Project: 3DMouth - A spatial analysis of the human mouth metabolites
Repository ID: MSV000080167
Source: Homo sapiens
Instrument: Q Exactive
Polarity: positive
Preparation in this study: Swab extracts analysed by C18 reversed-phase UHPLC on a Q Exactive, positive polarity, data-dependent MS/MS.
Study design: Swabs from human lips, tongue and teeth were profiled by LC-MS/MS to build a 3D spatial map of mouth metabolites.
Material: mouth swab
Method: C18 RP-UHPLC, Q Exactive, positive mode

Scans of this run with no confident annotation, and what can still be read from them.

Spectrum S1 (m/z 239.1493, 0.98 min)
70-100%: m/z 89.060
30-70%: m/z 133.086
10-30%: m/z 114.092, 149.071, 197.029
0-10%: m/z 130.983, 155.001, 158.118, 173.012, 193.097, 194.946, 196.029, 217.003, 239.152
Ion C10H23O6+, likely [M+H]+ of C10H22O6; structure open.
Chance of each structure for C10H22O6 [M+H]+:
- pentaethylene glycol, OCCOCCOCCOCCOCCO: 40%
- none of these: 60%
Peak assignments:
- 239.152: C10H23O6+ (precursor)
- 133.086: C6H13O3+
- 89.060: C4H9O2+

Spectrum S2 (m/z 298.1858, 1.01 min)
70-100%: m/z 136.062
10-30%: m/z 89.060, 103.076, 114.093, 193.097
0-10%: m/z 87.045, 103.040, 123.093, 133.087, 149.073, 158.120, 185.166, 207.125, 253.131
The ion is C12H28NO7+. A better scan would help confirm this.
Peak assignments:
- 253.131: C10H21O7+
- 207.125: C9H19O5+
- 133.087: C6H13O3+
- 103.076: C5H11O2+
- 103.040: C4H7O3+
- 89.060: C4H9O2+

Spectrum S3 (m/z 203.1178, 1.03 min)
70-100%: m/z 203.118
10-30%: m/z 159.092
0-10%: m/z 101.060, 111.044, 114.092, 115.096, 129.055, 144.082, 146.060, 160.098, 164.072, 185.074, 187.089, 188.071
Tentative composition C12H15N2O+.
Peak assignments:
- 203.118: C12H15N2O+ (precursor)
- 187.089: C11H11N2O+
- 159.092: C10H11N2+
- 146.060: C9H8NO+
- 144.082: C10H10N+
- 114.092: C6H12NO+

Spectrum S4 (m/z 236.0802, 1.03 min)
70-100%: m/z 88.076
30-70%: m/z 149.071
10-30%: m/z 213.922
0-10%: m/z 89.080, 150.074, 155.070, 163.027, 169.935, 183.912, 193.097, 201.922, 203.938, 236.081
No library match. No formula scored well. Fragments with one fitting formula: 88.076 C4H10NO+.

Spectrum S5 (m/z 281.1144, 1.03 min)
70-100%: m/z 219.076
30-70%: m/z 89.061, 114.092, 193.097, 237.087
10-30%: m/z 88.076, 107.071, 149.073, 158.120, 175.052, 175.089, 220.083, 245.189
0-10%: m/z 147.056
Tentative composition C13H17N2O5+. A better scan would help confirm this.
Chance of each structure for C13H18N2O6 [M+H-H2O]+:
- Cc1ccc(NC(=O)OCCO)cc1NC(=O)OCCO: 16%
- none of these: 84%
Peak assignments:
- 237.087: C11H13N2O4+
- 219.076: C11H11N2O3+
- 193.097: C10H13N2O2+
- 175.052: C9H7N2O2+
- 149.073: C8H9N2O+
- 147.056: C8H7N2O+
- 114.092: C6H12NO+
- 107.071: C4H11O3+
- 89.061: C4H9O2+
- 88.076: C4H10NO+

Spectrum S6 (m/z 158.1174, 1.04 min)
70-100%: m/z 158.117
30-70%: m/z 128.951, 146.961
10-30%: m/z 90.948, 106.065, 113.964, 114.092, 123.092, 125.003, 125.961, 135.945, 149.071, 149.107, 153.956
Tentative composition C8H16NO2+. Another ion of the same compound would help confirm this. Some main peaks are unassigned, so the spectrum may be mixed.

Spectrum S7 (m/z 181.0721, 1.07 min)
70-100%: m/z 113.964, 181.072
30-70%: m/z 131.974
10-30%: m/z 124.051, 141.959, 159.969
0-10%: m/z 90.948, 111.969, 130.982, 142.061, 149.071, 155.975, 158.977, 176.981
The ion is C7H9N4O2+. Some main peaks are unassigned, so the spectrum may be mixed.

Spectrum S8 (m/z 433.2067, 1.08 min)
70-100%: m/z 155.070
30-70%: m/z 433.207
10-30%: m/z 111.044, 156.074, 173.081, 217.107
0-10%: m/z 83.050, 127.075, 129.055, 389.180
[M+H]+ of C20H32O10; best candidate, uncertain: 1,4,7,14,17,20-hexaoxacyclohexacosane-8,13,21,26-tetrone, O=C1CCCCC(=O)OCCOCCOC(=O)CCCCC(=O)OCCOCCO1.
Chance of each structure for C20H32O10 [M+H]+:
- 1,4,7,14,17,20-hexaoxacyclohexacosane-8,13,21,26-tetrone, O=C1CCCCC(=O)OCCOCCOC(=O)CCCCC(=O)OCCOCCO1: 67%
- none of these: 33%
Peak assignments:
- 433.207: C20H33O10+ (precursor)
- 389.180: C18H29O9+
- 217.107: C10H17O5+
- 129.055: C6H9O3+
- 127.075: C7H11O2+
- 111.044: C6H7O2+
- 83.050: C5H7O+
